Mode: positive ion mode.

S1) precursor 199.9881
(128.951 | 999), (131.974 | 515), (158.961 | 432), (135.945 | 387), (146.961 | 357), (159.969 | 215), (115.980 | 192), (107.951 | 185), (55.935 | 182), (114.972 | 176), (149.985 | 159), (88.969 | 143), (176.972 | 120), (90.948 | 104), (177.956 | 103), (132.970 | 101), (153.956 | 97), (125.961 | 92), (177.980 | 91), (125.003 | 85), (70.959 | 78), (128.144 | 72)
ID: Reads as inorganic or metal-containing ion. (p = 0.80). RT 78 s.

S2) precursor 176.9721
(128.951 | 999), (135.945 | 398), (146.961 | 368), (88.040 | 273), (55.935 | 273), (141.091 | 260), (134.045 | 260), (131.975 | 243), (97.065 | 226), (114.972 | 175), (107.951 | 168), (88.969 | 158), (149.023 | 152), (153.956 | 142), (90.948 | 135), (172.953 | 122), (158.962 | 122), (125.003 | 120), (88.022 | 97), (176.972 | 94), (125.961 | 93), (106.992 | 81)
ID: Reads as inorganic or metal-containing ion. (p = 0.80). RT 74 s.

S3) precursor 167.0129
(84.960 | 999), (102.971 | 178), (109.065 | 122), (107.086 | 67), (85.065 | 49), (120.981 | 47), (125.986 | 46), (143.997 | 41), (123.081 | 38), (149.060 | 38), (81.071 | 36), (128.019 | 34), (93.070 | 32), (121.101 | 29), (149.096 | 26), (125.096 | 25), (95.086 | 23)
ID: Reads as calcium adduct ion (CaC5H7N2O2+). (p = 0.54). RT 72 s.

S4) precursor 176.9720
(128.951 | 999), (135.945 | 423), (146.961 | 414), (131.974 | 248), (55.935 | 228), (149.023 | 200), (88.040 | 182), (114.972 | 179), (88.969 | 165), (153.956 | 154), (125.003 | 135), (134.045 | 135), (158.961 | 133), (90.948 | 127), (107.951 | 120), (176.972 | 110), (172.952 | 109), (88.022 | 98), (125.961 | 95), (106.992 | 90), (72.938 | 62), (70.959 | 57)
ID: Reads as inorganic or metal-containing ion. (p = 0.80). RT 84 s.

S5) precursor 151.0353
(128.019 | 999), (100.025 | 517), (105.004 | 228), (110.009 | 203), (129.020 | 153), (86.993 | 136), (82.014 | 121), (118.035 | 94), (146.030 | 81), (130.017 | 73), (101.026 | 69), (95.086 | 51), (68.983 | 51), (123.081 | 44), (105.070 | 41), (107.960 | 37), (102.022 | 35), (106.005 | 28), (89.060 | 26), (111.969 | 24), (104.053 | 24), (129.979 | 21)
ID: Reads as magnesium adduct ion (MgC5H7N2O2+). (p = 0.79). RT 69 s.

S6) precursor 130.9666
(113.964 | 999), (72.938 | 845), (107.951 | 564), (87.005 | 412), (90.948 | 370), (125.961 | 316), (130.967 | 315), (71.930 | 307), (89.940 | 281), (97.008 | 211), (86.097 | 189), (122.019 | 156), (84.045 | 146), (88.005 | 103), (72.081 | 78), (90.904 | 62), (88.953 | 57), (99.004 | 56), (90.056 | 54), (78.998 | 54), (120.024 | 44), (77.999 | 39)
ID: Reads as iron adduct ion (FeC2H5NO2+). (p = 0.97). RT 74 s.

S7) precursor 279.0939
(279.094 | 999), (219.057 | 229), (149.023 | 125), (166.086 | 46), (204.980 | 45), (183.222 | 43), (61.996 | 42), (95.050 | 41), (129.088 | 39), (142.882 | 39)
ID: Composition C18H16OP+; not identified further. A better scan would help confirm this. RT 74 s.

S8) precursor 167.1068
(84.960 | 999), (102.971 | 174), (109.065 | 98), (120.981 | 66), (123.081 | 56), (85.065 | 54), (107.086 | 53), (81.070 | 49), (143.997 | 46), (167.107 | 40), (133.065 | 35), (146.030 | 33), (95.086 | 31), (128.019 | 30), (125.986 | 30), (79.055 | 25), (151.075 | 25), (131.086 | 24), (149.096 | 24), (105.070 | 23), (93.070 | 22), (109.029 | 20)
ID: C10H15O2+; most likely C10H14O2 as [M+H]+. No structure assigned. Some main peaks are unassigned, so the spectrum may be mixed. RT 75 s.

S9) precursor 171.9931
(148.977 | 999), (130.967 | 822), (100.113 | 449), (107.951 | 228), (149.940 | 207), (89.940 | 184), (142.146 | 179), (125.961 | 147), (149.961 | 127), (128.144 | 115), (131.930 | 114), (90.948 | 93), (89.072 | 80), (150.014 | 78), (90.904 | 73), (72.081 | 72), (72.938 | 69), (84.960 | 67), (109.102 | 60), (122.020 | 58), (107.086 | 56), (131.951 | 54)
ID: Reads as inorganic or metal-containing ion. (p = 0.80). RT 76 s.

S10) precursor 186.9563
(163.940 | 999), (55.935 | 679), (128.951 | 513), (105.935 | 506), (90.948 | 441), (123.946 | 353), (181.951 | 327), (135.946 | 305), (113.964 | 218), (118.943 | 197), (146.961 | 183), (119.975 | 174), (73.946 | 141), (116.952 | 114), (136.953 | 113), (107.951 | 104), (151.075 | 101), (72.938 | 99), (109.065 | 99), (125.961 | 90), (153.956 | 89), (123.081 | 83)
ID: Reads as inorganic or metal-containing ion. (p = 0.80). RT 77 s.

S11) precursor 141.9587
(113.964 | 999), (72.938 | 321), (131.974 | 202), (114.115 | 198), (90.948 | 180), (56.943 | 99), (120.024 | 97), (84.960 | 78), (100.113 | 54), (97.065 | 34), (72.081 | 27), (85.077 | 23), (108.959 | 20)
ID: Reads as inorganic or metal-containing ion. (p = 0.80). RT 76 s.

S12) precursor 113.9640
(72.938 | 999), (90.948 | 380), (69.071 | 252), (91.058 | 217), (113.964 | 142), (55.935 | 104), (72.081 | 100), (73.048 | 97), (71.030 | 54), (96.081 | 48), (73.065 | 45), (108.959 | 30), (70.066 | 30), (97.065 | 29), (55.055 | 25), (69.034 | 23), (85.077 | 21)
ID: Reads as iron adduct ion (FeC2H4NO+). (p = 0.97). RT 73 s.

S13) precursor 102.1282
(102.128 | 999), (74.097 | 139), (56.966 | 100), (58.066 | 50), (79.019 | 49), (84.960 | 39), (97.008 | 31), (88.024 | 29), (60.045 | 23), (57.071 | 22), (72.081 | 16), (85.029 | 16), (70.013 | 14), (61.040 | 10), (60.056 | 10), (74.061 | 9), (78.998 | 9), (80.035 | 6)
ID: [M+H]+ of C6H15N; best candidate, uncertain: Triethylamine, CCN(CC)CC. RT 69 s.

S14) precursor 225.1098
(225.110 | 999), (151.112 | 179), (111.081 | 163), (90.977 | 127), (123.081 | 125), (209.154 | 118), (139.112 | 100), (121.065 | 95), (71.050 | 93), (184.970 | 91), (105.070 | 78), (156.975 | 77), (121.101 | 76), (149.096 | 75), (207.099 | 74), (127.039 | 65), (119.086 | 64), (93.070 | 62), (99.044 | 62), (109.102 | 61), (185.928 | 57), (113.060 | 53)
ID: Tentative composition C10H18NaO4+. This spectrum alone may not be enough to confirm it. (p = 0.69). RT 70 s.
Peak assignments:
225.110 C10H18NaO4+ precursor
151.112 C10H15O+ (H3NaO3 lost)
149.096 C10H13O+ (H5NaO3 lost)
139.112 C9H15O+ (CH3NaO3 lost)
127.039 C6H7O3+ (C4H11NaO lost)
123.081 C8H11O+ (C2H7NaO3 lost)
121.101 C9H13+ (CH5NaO4 lost)
121.065 C8H9O+ (C2H9NaO3 lost)
119.086 C9H11+ (CH7NaO4 lost)
113.060 C6H9O2+ (C4H9NaO2 lost)
111.081 C7H11O+ (C3H7NaO3 lost)
109.102 C8H13+ (C2H5NaO4 lost)
105.070 C8H9+ (C2H9NaO4 lost)
99.044 C5H7O2+ (C5H11NaO2 lost)
93.070 C7H9+ (C3H9NaO4 lost)
71.050 C4H7O+ (C6H11NaO3 lost)

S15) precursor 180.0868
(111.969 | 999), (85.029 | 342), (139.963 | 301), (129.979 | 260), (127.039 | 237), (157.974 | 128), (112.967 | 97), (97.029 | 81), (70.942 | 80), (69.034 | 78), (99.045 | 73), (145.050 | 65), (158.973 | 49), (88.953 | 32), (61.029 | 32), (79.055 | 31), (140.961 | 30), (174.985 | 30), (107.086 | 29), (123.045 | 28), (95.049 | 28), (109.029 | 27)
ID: Tentative composition C6H14NO5+. Some main peaks are unassigned, so the spectrum may be mixed. RT 75 s.

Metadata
Organism: Homo sapiens
Instrument: Q Exactive
Study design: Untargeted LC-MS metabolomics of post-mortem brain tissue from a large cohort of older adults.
Material: brain tissue
Project: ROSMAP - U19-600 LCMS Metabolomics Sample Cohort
